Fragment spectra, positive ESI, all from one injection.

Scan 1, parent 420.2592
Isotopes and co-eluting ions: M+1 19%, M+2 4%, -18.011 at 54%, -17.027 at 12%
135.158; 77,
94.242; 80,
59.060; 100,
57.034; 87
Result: Tentative composition C20H38NO8+. A better scan would help confirm this. Some main peaks are unassigned, so the spectrum may be mixed. It comes off at 362 s. CE 30.

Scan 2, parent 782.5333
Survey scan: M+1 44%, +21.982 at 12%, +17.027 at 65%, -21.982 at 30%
185.077; 2,
184.073; 100 "C5H15NO4P+",
86.096; 2
Result: Tentative composition C43H77NO9P+. It comes off at 361 s. CE 30.

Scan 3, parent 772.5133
772.518; 4 "C41H75NO10P+ (precursor)",
643.473; 8,
589.424; 7 "C39H57O4+",
359.259; 4,
184.073; 100 "C5H15NO4P+",
184.052; 5,
169.100; 3,
159.117; 3,
146.981; 4,
145.101; 4 "C11H13+",
133.101; 4,
131.086; 5 "C10H11+",
121.102; 3,
119.086; 6 "C9H11+",
117.070; 4 "C9H9+",
113.000; 3,
107.086; 4,
105.070; 5 "C8H9+",
95.085; 4 "C7H11+",
93.070; 5 "C7H9+",
91.054; 6 "C7H7+",
86.096; 3
Result: Tentatively the lipid PS 35:3 (C41H74NO10P, [M+H]+). (p = 0.67) The spectrum may be mixed. It comes off at 361 s. CE 30.

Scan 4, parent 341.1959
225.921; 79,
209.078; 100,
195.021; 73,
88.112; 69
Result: Tentative composition C18H29O6+. Another ion of the same compound would help confirm this. Some main peaks are unassigned, so the spectrum may be mixed. The spectrum may be mixed. It comes off at 360 s. CE 30.

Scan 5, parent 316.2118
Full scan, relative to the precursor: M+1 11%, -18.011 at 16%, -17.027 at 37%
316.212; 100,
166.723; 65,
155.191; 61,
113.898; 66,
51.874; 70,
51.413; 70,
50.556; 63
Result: Tentative composition C16H30NO5+. A better scan would help confirm this. Some main peaks are unassigned, so the spectrum may be mixed. It comes off at 361 s. CE 30.

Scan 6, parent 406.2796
193.244; 90,
169.086; 89 "C9H13O3+",
113.060; 78 "C6H9O2+",
112.009; 84,
88.112; 100 "C5H14N+",
54.072; 81
Result: Tentative composition C20H40NO7+. A better scan would help confirm this. (p = 0.76) The spectrum may be mixed. It comes off at 362 s. CE 30.

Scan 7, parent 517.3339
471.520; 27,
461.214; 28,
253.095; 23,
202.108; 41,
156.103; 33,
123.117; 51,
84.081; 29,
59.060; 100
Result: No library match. Formula: undetermined. By mass alone: 84.081 C5H10N+, 59.060 C2H7N2+. The spectrum may be mixed. It comes off at 360 s. CE 30.

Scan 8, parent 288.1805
276.038; 10,
227.201; 26,
160.797; 12,
125.097; 13,
115.077; 11,
106.086; 100 "C4H12NO2+",
88.076; 29 "C4H10NO+"
Result: Ion formula C14H26NO5+; adduct and structure open. A better scan would help confirm this. (p = 0.96) The spectrum may be mixed. It comes off at 363 s. CE 30.

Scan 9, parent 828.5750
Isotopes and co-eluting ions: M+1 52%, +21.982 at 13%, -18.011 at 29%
828.576; 3 "C45H83NO10P+ (precursor)",
185.076; 2,
184.073; 100 "C5H15NO4P+",
125.000; 3
Result: Tentative composition C45H83NO10P+. (p = 0.53). It comes off at 363 s. CE 30.

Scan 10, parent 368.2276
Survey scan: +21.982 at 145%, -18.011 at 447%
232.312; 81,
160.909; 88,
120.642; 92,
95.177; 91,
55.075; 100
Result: Tentative composition C16H34NO8+. Another ion of the same compound would help confirm this. Some main peaks are unassigned, so the spectrum may be mixed. It comes off at 361 s. CE 30.

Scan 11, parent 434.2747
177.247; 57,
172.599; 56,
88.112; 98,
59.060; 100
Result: Tentative composition C21H40NO8+. A better scan would help confirm this. Some main peaks are unassigned, so the spectrum may be mixed. The spectrum may be mixed. It comes off at 360 s. CE 30.

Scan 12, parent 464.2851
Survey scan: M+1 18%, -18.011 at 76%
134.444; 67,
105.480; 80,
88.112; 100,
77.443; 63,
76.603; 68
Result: Ion formula C22H42NO9+; adduct and structure open. Another ion of the same compound would help confirm this. Some main peaks are unassigned, so the spectrum may be mixed. It comes off at 362 s. CE 30.

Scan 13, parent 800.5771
184.073; 100 "C5H15NO4P+",
125.000; 2,
86.096; 4
Result: Tentative composition C44H83NO9P+. Class: Glycerophospholipids. (p = 0.88) The spectrum may be mixed. It comes off at 362 s. CE 30.

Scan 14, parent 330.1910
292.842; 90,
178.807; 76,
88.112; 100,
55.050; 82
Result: Tentative composition C16H28NO6+. Some main peaks are unassigned, so the spectrum may be mixed. The spectrum may be mixed. It comes off at 361 s. CE 30.

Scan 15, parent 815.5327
186.078; 3,
185.076; 9,
184.073; 100 "C5H15NO4P+",
125.000; 2,
86.096; 4 "C5H12N+"
Result: Tentative composition C46H76N2O8P+. Another ion of the same compound would help confirm this. (p = 0.59) The spectrum may be mixed. It comes off at 361 s. CE 30.

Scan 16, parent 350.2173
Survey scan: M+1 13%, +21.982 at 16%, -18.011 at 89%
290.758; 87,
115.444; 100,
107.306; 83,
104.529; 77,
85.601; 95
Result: Ion formula C16H32NO7+; adduct and structure open. A better scan would help confirm this. Some main peaks are unassigned, so the spectrum may be mixed. It comes off at 363 s. CE 30.

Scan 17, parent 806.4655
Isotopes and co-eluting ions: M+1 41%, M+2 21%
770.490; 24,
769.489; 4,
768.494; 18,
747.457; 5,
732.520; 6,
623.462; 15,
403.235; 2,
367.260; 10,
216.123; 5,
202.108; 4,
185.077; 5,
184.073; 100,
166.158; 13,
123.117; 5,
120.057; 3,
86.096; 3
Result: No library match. Formula: undetermined. By mass alone: 166.158 C11H20N+, 123.117 C9H15+. It comes off at 362 s. CE 30.

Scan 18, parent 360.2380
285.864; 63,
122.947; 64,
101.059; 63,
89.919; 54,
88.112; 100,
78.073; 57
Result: Tentative composition C18H34NO6+. A better scan would help confirm this. Some main peaks are unassigned, so the spectrum may be mixed. The spectrum may be mixed. It comes off at 360 s. CE 30.

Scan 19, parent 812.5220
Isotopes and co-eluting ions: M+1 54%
184.073; 100 "C5H15NO4P+",
125.000; 2,
86.096; 4 "C5H12N+"
Result: Tentative composition C47H75NO8P+. It comes off at 360 s. CE 30.

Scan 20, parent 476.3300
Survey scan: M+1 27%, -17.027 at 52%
459.303; 16,
457.832; 9,
403.239; 39 "C24H36O3P+ (C4H11N lost)",
347.177; 100 "C20H28O3P+",
291.115; 19,
88.112; 17
Result: Tentatively bis(2,4-ditert-butylphenyl) hydrogen phosphite, CC(C)(C)c1ccc(OP(O)Oc2ccc(C(C)(C)C)cc2C(C)(C)C)c(C(C)(C)C)c1 (C28H43O3P, [M+NH4]+). Class: Benzene and substituted derivatives. (p = 0.54). It comes off at 362 s. CE 30.
Chance of each structure for C28H43O3P [M+NH4]+: bis(2,4-ditert-butylphenyl) hydrogen phosphite, CC(C)(C)c1ccc(OP(O)Oc2ccc(C(C)(C)C)cc2C(C)(C)C)c(C(C)(C)C)c1 (0.54); none of these (0.46)

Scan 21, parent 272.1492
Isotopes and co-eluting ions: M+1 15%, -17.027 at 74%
209.116; 63 "C12H17O3+ (CH5NO2 lost)",
206.015; 27,
195.139; 33,
193.086; 31 "C11H13O3+ (C2H9NO2 lost)",
167.107; 100 "C10H15O2+",
111.044; 38 "C6H7O2+"
Result: Tentative composition C13H22NO5+. A better scan would help confirm this. (p = 0.75). It comes off at 361 s. CE 30.

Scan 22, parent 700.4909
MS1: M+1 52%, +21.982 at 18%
184.073; 100 "C5H15NO4P+",
139.452; 3,
79.021; 3
Result: Likely the lipid PC 30:3 (C38H70NO8P, [M+H]+). A better scan would help confirm this. (p = 0.77). It comes off at 363 s. CE 30.

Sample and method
Species: Caenorhabditis elegans
Acquired on: Thermo Orbitrap ID-X Tribrid
Sample: medium: NGM plates with OP50, 51 mM NaCl; genotype: osm-8(dr170) ptr-23(dr180) double mutant; material: whole worms (day 1 adults); time: day 1 adult; method: positive mode lipidomics, C18; chromatography: Reversed phase; Thermo Accucore Vanquish C18+ UHPLC (100 x 2.1mm, 1.5um)
Dataset: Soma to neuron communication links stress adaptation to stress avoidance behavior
